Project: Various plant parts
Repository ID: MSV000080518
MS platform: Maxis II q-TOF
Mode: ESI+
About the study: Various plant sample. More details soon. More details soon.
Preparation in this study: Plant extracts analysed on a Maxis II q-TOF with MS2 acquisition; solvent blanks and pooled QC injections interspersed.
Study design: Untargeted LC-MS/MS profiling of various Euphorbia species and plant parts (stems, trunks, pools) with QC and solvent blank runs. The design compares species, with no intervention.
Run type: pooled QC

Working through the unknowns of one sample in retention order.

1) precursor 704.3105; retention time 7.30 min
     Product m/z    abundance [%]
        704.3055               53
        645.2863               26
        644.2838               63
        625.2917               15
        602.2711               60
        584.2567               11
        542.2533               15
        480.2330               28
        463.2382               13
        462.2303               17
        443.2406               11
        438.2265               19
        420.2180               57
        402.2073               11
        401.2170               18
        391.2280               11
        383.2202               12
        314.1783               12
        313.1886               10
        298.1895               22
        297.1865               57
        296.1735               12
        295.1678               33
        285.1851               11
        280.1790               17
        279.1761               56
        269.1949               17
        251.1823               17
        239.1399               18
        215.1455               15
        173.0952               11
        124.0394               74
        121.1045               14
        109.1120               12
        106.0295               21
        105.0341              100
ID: Likely formula C39H45NO11 ([M+H]+, ion C39H46NO11+). Confidence 0.81.
Peak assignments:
m/z 105.0341 C7H5O+
m/z 106.0295 C6H4NO+
m/z 124.0394 C6H6NO2+
m/z 173.0952 C12H13O+
m/z 239.1399 C17H19O+
m/z 251.1823 C12H27O5+
m/z 279.1761 C20H23O+
m/z 285.1851 C19H25O2+
m/z 295.1678 C20H23O2+
m/z 297.1865 C20H25O2+
m/z 314.1783 C12H28NO8+
m/z 383.2202 C24H31O4+
m/z 401.2170 C20H33O8+
m/z 438.2265 C26H32NO5+
m/z 463.2382 C36H31+
m/z 480.2330 C28H34NO6+
m/z 542.2533 C33H36NO6+
m/z 584.2567 C35H38NO7+
m/z 602.2711 C35H40NO8+
m/z 644.2838 C37H42NO9+
m/z 704.3055 precursor

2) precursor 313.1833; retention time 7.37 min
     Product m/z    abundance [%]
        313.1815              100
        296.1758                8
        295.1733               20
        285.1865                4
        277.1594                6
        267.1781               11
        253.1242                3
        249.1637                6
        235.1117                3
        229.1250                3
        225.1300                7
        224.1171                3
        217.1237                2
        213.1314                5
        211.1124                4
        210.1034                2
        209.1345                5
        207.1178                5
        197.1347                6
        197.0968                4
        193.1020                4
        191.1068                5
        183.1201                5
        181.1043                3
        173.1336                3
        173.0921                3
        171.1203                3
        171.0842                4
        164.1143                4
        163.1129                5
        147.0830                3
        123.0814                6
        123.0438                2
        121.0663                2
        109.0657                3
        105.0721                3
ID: Ion formula probably C20H25O3+. Confidence 0.74.
Peak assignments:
m/z 109.0657 C7H9O+
m/z 121.0663 C8H9O+
m/z 123.0438 C7H7O2+
m/z 123.0814 C8H11O+
m/z 163.1129 C11H15O+
m/z 173.1336 C13H17+
m/z 191.1068 C12H15O2+
m/z 193.1020 C15H13+
m/z 197.0968 C14H13O+
m/z 207.1178 C16H15+
m/z 209.1345 C16H17+
m/z 211.1124 C15H15O+
m/z 217.1237 C14H17O2+
m/z 235.1117 C17H15O+
m/z 249.1637 C19H21+
m/z 253.1242 C17H17O2+
m/z 277.1594 C20H21O+
m/z 285.1865 C19H25O2+
m/z 313.1815 precursor

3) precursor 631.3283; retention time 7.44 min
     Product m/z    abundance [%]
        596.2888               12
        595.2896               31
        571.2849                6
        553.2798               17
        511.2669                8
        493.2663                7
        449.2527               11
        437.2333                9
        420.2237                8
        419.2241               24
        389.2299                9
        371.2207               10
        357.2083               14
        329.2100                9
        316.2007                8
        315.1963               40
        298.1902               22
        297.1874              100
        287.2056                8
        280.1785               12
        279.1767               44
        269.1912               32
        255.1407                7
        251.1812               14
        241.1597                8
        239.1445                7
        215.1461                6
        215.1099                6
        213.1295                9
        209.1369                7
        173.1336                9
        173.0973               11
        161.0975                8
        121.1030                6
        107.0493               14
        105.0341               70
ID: Precursor loses H2O + NH3 to 596.2888, C6H6 to 553.2798.

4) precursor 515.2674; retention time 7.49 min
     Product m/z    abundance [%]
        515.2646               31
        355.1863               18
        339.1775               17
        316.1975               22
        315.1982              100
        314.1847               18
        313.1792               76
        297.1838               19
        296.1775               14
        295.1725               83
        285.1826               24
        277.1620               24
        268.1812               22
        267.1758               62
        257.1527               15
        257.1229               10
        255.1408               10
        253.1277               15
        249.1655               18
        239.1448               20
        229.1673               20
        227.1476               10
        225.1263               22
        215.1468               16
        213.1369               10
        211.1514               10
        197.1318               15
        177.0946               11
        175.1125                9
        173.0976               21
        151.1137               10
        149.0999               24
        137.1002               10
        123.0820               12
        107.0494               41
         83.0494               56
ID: Ion formula probably C29H39O8+. A better scan would help confirm this. Confidence 0.75.
Peak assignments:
m/z 83.0494 C5H7O+
m/z 107.0494 C7H7O+
m/z 123.0820 C8H11O+
m/z 173.0976 C12H13O+
m/z 175.1125 C12H15O+
m/z 197.1318 C15H17+
m/z 225.1263 C16H17O+
m/z 239.1448 C17H19O+
m/z 249.1655 C19H21+
m/z 253.1277 C10H21O7+
m/z 255.1408 C10H23O7+
m/z 257.1229 C9H21O8+
m/z 257.1527 C17H21O2+
m/z 267.1758 C19H23O+
m/z 277.1620 C13H25O6+
m/z 285.1826 C19H25O2+
m/z 295.1725 C13H27O7+
m/z 297.1838 C20H25O2+
m/z 313.1792 C20H25O3+
m/z 315.1982 C20H27O3+
m/z 339.1775 C18H27O6+
m/z 355.1863 C22H27O4+
m/z 515.2646 precursor

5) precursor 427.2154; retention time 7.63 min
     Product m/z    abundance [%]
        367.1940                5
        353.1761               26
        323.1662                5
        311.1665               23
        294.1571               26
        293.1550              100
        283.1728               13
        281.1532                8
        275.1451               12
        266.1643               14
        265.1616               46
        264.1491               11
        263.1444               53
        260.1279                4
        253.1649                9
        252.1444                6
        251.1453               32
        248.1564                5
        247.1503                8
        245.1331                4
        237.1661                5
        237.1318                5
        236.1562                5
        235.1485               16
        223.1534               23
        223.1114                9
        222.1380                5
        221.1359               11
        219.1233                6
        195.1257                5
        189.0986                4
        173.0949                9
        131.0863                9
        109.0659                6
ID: Reads as calcium adduct ion (CaC17H39O9+). Confidence 0.72.

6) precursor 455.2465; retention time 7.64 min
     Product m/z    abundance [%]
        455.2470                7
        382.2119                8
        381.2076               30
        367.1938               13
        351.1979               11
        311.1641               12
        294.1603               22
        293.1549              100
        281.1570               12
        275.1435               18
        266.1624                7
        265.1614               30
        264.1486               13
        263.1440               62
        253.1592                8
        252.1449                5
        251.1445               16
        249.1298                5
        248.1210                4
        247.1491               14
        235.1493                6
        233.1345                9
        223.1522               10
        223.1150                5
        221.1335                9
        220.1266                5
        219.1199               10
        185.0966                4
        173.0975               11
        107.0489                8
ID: Ranked ion formulas (unconfirmed): C25H35N4O2S+ 0.12; C27H35O6+ 0.09.

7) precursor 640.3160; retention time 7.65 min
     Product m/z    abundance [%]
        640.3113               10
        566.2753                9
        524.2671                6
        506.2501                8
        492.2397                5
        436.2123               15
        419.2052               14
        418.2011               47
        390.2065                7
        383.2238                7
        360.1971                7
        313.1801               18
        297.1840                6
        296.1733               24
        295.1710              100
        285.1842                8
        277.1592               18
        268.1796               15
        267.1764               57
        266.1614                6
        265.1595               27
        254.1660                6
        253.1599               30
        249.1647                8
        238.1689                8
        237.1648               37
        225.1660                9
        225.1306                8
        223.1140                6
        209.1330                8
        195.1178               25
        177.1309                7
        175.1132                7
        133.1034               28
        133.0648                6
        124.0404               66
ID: Likely formula C35H45NO10 ([M+H]+, ion C35H46NO10+). A better scan would help confirm this. Confidence 0.85.
Peak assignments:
m/z 124.0404 C6H6NO2+
m/z 133.0648 C9H9O+
m/z 175.1132 C12H15O+
m/z 195.1178 C15H15+
m/z 209.1330 C16H17+
m/z 225.1306 C9H21O6+
m/z 237.1648 C18H21+
m/z 249.1647 C19H21+
m/z 253.1599 C18H21O+
m/z 265.1595 C19H21O+
m/z 267.1764 C19H23O+
m/z 277.1592 C20H21O+
m/z 285.1842 C19H25O2+
m/z 295.1710 C20H23O2+
m/z 297.1840 C20H25O2+
m/z 313.1801 C20H25O3+
m/z 390.2065 C25H28NO3+
m/z 418.2011 C26H28NO4+
m/z 492.2397 C29H34NO6+
m/z 506.2501 C30H36NO6+
m/z 524.2671 C30H38NO7+
m/z 566.2753 C32H40NO8+
m/z 640.3113 precursor

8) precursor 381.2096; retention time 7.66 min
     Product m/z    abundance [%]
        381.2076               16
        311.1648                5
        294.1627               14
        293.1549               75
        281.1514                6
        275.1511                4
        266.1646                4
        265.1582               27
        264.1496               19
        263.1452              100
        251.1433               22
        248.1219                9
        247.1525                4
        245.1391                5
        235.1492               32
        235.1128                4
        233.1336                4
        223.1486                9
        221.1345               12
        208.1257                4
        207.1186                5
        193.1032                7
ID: Ion formula probably C24H29O4+. Confidence 0.70.
Peak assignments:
m/z 207.1186 C16H15+
m/z 221.1345 C17H17+
m/z 223.1486 C17H19+
m/z 233.1336 C18H17+
m/z 235.1128 C17H15O+
m/z 235.1492 C18H19+
m/z 251.1433 C18H19O+
m/z 263.1452 C19H19O+
m/z 265.1582 C19H21O+
m/z 281.1514 C19H21O2+
m/z 293.1549 C20H21O2+
m/z 311.1648 C20H23O3+
m/z 381.2076 precursor

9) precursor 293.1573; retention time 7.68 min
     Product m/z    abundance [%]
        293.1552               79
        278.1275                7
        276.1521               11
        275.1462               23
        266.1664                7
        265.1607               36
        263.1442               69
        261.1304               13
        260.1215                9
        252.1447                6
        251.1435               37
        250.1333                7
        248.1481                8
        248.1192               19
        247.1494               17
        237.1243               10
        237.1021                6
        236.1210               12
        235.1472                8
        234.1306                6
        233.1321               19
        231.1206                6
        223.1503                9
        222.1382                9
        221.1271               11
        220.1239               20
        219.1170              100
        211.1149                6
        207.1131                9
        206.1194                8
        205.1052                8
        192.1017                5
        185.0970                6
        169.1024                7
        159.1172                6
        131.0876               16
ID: Ion formula probably C13H25O7+. May be an in-source fragment. Much of the strong signal is not assigned to this ion.

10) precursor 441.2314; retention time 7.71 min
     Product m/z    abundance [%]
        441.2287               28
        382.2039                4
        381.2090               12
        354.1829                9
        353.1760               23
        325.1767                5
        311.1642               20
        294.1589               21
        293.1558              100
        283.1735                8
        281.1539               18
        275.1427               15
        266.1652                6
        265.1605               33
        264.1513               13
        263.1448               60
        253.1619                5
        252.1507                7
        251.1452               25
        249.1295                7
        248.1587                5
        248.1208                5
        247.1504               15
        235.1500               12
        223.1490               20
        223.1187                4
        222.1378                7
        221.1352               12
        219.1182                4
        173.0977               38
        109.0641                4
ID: Ion formula probably C26H33O6+. A better scan would help confirm this. Confidence 0.53.
Peak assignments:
m/z 109.0641 C7H9O+
m/z 173.0977 C12H13O+
m/z 219.1182 C17H15+
m/z 223.1187 C9H19O6+
m/z 223.1490 C17H19+
m/z 235.1500 C18H19+
m/z 247.1504 C19H19+
m/z 249.1295 C18H17O+
m/z 251.1452 C18H19O+
m/z 253.1619 C11H25O6+
m/z 263.1448 C19H19O+
m/z 265.1605 C19H21O+
m/z 275.1427 C20H19O+
m/z 281.1539 C19H21O2+
m/z 293.1558 C20H21O2+
m/z 311.1642 C20H23O3+
m/z 325.1767 C21H25O3+
m/z 353.1760 C22H25O4+
m/z 381.2090 C24H29O4+
m/z 441.2287 precursor

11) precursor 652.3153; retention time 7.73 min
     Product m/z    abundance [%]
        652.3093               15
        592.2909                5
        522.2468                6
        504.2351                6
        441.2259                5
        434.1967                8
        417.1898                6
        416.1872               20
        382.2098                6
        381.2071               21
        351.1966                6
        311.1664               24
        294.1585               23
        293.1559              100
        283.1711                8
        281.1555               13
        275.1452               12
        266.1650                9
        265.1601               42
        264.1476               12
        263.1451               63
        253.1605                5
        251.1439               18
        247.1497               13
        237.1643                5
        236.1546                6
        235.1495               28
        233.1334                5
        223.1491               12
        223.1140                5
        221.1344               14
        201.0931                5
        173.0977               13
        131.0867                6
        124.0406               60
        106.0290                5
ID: Ion formula probably C36H46NO10+. A better scan would help confirm this. Confidence 0.74.
Peak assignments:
m/z 106.0290 C6H4NO+
m/z 124.0406 C6H6NO2+
m/z 131.0867 C10H11+
m/z 173.0977 C12H13O+
m/z 221.1344 C17H17+
m/z 223.1491 C17H19+
m/z 233.1334 C18H17+
m/z 235.1495 C18H19+
m/z 237.1643 C18H21+
m/z 247.1497 C19H19+
m/z 251.1439 C18H19O+
m/z 253.1605 C18H21O+
m/z 263.1451 C19H19O+
m/z 265.1601 C19H21O+
m/z 281.1555 C19H21O2+
m/z 283.1711 C19H23O2+
m/z 441.2259 C26H33O6+
m/z 504.2351 C30H34NO6+
m/z 522.2468 C30H36NO7+
m/z 592.2909 C34H42NO8+
m/z 652.3093 precursor

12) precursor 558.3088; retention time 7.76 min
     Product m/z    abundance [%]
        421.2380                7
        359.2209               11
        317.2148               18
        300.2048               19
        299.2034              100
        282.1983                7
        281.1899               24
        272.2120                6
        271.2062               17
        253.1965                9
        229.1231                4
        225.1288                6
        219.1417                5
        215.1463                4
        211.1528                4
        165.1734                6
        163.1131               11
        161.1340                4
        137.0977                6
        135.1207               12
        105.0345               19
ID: Likely formula C31H40O8 ([M+NH4]+, ion C31H44NO8+). Confidence 0.87.
Peak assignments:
m/z 105.0345 C7H5O+
m/z 137.0977 C9H13O+
m/z 161.1340 C12H17+
m/z 163.1131 C11H15O+
m/z 225.1288 C16H17O+
m/z 229.1231 C15H17O2+
m/z 253.1965 C19H25+
m/z 271.2062 C19H27O+
m/z 281.1899 C20H25O+
m/z 299.2034 C20H27O2+
m/z 359.2209 C22H31O4+
m/z 421.2380 C27H33O4+

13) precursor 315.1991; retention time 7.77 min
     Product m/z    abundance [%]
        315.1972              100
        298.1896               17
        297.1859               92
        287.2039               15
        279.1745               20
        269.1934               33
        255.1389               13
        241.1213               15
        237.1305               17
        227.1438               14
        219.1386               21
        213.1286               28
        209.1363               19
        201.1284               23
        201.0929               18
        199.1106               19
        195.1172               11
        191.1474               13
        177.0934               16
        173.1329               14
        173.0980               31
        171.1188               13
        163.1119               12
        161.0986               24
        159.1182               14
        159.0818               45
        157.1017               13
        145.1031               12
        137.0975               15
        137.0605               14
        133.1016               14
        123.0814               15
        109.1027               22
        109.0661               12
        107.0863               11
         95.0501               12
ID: Ion formula probably C20H27O3+. Confidence 0.74.
Peak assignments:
m/z 95.0501 C6H7O+
m/z 107.0863 C8H11+
m/z 109.0661 C7H9O+
m/z 109.1027 C8H13+
m/z 123.0814 C8H11O+
m/z 133.1016 C10H13+
m/z 137.0605 C8H9O2+
m/z 137.0975 C9H13O+
m/z 157.1017 C12H13+
m/z 159.0818 C11H11O+
m/z 159.1182 C12H15+
m/z 163.1119 C11H15O+
m/z 173.1329 C13H17+
m/z 195.1172 C15H15+
m/z 199.1106 C14H15O+
m/z 201.0929 C13H13O2+
m/z 201.1284 C14H17O+
m/z 213.1286 C15H17O+
m/z 219.1386 C14H19O2+
m/z 227.1438 C16H19O+
m/z 241.1213 C16H17O2+
m/z 255.1389 C17H19O2+
m/z 279.1745 C20H23O+
m/z 297.1859 C20H25O2+
m/z 315.1972 precursor

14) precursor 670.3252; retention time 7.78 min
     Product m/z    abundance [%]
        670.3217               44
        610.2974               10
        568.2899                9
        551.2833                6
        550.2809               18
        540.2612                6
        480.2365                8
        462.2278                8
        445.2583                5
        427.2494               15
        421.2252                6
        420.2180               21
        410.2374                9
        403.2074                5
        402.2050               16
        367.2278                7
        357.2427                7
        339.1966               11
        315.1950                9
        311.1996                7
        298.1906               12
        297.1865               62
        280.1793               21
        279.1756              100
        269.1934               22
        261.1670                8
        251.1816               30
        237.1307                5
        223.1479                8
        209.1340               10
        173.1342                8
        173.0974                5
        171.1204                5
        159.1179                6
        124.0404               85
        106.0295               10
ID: Likely formula C36H47NO11 ([M+H]+, ion C36H48NO11+). Confidence 0.74.
Structure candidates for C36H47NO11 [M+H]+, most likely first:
C=C1CC(OC(C)=O)C(OC(=O)c2cccnc2)C(C)(C)C=CC(C)C(=O)C2(OC(C)=O)CC(C)C(OC(=O)C(C)C)C2C1OC(C)=O: 0.24
Esulatin M, (rel)-, C=C1C(OC(=O)C(C)C)CC(OC(=O)c2cccnc2)C(C)(C)C=CC(C)C(=O)C2(OC(C)=O)CC(C)C(OC(C)=O)C2C1OC(C)=O: 0.09
not listed: 0.67
Peak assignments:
m/z 106.0295 C6H4NO+
m/z 124.0404 C6H6NO2+
m/z 159.1179 C12H15+
m/z 173.0974 C12H13O+
m/z 209.1340 C16H17+
m/z 223.1479 C17H19+
m/z 237.1307 C10H21O6+
m/z 251.1816 C19H23+
m/z 261.1670 C13H25O5+
m/z 279.1756 C20H23O+
m/z 297.1865 C20H25O2+
m/z 311.1996 C21H27O2+
m/z 315.1950 C20H27O3+
m/z 357.2427 C23H33O3+
m/z 402.2050 C26H28NO3+
m/z 410.2374 C18H36NO9+
m/z 480.2365 C28H34NO6+
m/z 540.2612 C30H38NO8+
m/z 550.2809 C32H40NO7+
m/z 568.2899 C32H42NO8+
m/z 610.2974 C34H44NO9+
m/z 670.3217 precursor

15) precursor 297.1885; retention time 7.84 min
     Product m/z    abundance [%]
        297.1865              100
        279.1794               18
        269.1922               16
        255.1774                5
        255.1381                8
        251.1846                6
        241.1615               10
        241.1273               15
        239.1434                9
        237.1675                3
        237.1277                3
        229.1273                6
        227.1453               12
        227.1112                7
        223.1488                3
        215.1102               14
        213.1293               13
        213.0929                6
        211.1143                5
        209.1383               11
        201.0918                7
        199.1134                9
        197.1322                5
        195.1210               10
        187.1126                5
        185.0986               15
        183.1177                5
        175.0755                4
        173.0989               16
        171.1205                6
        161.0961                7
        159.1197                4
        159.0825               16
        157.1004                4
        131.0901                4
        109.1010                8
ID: Ion formula C20H25O2+; adduct and structure open. A better scan would help confirm this.

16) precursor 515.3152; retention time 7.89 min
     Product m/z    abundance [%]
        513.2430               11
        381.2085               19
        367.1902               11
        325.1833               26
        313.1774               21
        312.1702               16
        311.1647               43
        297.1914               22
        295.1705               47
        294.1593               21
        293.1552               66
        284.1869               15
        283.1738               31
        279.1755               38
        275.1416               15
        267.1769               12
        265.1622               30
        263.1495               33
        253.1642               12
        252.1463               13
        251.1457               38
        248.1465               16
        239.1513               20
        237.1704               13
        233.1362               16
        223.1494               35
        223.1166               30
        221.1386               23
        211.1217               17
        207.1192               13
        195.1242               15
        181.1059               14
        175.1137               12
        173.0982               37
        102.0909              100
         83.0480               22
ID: Ranked ion formulas (unconfirmed): C26H47N2O6S+ 0.20.
